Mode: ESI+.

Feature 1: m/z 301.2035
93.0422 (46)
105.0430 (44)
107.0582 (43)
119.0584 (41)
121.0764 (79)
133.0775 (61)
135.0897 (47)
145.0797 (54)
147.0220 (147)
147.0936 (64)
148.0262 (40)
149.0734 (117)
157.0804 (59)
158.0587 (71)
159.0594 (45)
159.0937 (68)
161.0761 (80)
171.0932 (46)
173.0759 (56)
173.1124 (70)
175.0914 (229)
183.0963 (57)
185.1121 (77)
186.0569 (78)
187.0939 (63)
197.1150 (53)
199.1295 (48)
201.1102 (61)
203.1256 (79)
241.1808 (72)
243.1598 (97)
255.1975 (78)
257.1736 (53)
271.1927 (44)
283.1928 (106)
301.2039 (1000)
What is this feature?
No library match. No formula scored well. Precursor loses H2O to 283.1928, CH2O to 271.1927, CH2O2 to 255.1975, C2H4O2 to 241.1808. Small ions: 121.0764 C7H9N2+. Retention time: 317 s.

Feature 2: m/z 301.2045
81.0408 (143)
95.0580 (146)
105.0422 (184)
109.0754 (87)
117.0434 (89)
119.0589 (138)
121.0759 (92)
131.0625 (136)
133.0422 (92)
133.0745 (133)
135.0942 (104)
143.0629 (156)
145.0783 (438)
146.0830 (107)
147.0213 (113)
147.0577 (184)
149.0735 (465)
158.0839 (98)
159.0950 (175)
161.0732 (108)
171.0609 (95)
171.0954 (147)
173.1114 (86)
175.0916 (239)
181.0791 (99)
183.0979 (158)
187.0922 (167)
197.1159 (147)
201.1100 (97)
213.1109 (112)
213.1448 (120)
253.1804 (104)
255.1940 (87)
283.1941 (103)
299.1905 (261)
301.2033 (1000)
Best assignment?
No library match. No formula scored well. Precursor loses H2O to 283.1941. Small ions: 109.0754 C6H9N2+. Retention time: 318 s.

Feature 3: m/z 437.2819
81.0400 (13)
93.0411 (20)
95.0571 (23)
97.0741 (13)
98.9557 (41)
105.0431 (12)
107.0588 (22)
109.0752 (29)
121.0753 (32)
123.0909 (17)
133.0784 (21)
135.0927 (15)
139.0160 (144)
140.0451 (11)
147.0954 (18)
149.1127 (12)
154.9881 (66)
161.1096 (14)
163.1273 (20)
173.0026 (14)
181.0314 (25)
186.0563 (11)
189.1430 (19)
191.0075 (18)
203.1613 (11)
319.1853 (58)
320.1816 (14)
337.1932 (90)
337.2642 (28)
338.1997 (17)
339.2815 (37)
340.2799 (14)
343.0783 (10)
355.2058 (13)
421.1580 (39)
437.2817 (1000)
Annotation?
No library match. No formula scored well. Small ions: 140.0451 C5H6N3O2+, 123.0909 C7H11N2+, 121.0753 C7H9N2+, 109.0752 C6H9N2+. Retention time: 321 s.

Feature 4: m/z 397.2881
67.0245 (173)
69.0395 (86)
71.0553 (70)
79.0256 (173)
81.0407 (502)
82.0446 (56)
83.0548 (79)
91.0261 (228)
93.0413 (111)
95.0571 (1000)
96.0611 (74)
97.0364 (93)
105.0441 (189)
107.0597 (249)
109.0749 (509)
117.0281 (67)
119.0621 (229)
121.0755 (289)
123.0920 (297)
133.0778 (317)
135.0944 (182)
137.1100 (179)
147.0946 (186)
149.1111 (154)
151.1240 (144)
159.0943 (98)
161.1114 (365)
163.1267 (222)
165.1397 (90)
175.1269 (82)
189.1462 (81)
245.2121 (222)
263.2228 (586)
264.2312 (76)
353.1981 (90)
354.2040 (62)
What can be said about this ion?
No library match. No formula scored well. Small ions: 123.0920 C7H11N2+, 121.0755 C7H9N2+, 107.0597 C6H7N2+, 105.0441 C6H5N2+. Retention time: 321 s.

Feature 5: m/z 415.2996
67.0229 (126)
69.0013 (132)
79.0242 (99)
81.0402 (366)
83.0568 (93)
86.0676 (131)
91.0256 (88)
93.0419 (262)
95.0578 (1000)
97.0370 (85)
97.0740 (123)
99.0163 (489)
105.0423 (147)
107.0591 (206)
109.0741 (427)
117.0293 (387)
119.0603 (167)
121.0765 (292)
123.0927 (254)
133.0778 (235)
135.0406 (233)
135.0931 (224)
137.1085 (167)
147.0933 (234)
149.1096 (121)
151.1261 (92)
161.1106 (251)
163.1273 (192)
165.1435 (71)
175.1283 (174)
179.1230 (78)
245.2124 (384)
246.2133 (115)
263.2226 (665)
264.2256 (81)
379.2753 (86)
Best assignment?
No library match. No formula scored well. Small ions: 121.0765 C7H9N2+, 119.0603 C7H7N2+. Retention time: 321 s.

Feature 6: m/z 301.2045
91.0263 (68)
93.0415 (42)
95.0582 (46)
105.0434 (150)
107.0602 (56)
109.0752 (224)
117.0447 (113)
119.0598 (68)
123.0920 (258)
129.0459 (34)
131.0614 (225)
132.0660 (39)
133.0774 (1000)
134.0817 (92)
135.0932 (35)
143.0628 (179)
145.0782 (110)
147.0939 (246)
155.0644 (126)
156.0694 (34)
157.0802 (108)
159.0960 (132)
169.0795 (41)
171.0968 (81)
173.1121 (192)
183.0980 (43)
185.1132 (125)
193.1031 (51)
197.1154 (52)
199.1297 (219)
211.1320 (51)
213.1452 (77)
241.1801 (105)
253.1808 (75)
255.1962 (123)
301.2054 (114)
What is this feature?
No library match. Formula candidates: C16H30ClN2O+ (score 0.19, explains 49%). Small ions: 123.0920 C7H11N2+, 109.0752 C6H9N2+. Retention time: 324 s.

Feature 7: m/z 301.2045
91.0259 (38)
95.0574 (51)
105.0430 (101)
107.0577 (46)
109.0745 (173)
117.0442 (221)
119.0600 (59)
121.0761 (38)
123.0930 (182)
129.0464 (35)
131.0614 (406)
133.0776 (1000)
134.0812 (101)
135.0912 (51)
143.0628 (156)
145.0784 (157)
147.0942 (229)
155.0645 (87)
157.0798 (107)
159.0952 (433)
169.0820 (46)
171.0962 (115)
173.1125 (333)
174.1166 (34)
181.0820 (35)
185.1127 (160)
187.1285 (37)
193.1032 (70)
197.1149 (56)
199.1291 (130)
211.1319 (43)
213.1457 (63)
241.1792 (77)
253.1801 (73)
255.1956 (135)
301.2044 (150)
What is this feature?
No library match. No formula scored well. Retention time: 326 s.

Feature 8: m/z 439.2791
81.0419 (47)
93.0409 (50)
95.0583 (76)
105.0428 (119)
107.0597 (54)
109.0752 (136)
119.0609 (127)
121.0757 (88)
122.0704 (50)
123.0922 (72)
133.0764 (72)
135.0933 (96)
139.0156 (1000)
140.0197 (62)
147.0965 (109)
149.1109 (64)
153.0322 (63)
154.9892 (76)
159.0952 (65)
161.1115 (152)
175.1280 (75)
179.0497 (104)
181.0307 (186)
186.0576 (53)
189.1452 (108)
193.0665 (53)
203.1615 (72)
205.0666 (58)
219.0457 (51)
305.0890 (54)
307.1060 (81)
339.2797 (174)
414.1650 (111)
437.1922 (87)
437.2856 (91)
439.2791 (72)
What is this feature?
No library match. No formula scored well. Small ions: 133.0764 C8H9N2+, 123.0922 C7H11N2+, 121.0757 C7H9N2+, 109.0752 C6H9N2+, 107.0597 C6H7N2+. Retention time: 326 s.

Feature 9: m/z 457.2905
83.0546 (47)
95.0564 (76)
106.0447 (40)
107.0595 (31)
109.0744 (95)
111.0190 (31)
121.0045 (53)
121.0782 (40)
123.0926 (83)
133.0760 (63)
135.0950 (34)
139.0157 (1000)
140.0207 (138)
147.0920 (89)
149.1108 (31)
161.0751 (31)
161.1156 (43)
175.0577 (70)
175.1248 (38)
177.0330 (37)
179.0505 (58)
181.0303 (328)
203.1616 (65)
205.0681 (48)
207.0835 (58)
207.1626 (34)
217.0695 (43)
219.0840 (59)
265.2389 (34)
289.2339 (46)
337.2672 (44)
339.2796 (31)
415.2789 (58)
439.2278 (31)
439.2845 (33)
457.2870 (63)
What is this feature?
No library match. No formula scored well. Small ions: 147.0920 C9H11N2+, 133.0760 C8H9N2+. Retention time: 333 s.

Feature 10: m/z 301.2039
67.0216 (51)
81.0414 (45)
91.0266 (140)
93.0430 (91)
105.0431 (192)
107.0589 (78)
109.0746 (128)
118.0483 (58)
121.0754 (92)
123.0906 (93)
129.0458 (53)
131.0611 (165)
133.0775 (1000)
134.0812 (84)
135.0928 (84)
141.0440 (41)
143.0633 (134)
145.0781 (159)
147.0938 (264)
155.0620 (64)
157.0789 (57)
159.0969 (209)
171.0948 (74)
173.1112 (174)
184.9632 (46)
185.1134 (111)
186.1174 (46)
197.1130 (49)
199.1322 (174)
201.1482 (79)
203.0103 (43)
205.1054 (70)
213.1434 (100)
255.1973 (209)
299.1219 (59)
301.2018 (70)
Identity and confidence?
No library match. No formula scored well. Precursor loses CH2O2 to 255.1973. Retention time: 334 s.

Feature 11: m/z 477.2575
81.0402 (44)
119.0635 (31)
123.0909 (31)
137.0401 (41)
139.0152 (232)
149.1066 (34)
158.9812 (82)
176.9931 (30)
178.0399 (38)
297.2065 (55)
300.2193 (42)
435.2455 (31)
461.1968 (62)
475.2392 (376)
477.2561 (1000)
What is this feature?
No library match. No formula scored well. Small ions: 149.1066 C9H13N2+, 123.0909 C7H11N2+. Retention time: 337 s.

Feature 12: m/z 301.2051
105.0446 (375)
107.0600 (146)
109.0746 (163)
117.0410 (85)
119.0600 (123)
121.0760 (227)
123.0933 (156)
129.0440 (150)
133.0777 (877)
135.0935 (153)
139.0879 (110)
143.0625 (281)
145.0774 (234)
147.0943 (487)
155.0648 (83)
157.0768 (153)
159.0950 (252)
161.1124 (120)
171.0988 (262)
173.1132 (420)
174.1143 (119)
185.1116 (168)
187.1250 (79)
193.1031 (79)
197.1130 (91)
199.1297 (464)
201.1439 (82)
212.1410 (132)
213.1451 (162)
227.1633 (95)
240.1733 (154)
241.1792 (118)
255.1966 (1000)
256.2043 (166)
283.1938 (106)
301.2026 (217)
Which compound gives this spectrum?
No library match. No formula scored well. Precursor loses H2O to 283.1938. Retention time: 338 s.

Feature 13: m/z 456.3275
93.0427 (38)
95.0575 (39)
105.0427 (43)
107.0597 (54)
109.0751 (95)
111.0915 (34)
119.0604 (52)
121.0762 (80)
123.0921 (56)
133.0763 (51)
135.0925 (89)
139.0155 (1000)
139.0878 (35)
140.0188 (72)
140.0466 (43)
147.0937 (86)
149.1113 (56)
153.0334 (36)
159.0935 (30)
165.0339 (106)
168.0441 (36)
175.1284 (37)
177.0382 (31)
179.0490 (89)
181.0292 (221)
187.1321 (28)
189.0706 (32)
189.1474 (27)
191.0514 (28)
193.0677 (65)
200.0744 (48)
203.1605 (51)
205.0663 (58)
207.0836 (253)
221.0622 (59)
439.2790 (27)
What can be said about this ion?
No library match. No formula scored well. Small ions: 133.0763 C8H9N2+, 123.0921 C7H11N2+, 121.0762 C7H9N2+, 119.0604 C7H7N2+, 107.0597 C6H7N2+. Retention time: 339 s.

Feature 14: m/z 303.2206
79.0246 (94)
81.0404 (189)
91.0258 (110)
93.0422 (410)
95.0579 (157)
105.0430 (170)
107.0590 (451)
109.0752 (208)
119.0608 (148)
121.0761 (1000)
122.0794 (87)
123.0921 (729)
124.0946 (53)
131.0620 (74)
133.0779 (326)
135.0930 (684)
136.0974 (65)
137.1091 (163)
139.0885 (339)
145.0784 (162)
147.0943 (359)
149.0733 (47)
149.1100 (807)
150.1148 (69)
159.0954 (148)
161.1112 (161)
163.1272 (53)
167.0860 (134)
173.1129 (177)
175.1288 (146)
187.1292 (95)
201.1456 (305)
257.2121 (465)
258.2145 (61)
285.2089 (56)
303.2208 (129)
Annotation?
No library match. Formula candidates: C16H32ClN2O+ (score 0.18, explains 52%). Retention time: 346 s.

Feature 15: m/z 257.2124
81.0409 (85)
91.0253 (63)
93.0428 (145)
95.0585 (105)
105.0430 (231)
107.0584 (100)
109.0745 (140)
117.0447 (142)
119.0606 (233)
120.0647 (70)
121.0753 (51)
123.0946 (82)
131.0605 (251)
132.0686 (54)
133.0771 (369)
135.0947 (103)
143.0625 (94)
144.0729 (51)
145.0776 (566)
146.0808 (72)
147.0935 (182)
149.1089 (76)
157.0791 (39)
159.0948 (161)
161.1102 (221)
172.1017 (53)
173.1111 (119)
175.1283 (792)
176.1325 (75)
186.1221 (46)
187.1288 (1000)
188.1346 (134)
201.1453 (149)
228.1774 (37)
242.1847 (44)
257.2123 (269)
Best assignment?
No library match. No formula scored well. Retention time: 348 s.

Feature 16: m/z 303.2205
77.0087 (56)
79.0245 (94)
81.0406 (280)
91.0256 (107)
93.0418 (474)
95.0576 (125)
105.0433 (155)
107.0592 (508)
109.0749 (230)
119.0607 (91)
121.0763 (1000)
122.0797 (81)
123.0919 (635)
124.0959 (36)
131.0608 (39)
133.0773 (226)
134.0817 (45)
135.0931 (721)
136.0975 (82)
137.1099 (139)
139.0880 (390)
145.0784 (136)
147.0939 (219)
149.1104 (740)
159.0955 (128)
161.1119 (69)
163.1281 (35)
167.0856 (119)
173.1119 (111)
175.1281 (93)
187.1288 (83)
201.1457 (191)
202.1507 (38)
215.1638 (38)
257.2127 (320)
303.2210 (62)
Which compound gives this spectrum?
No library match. No formula scored well. Retention time: 349 s.

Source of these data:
Organism listed for the study: Several mushrooms species
Instrument: impact HD
Sample: extract: methanol; setting: wild collected, mushroom festival, rural; material: mushroom fruiting body tissue
Title: Mount Pisgah Mushrooms 2019 Samples
Repository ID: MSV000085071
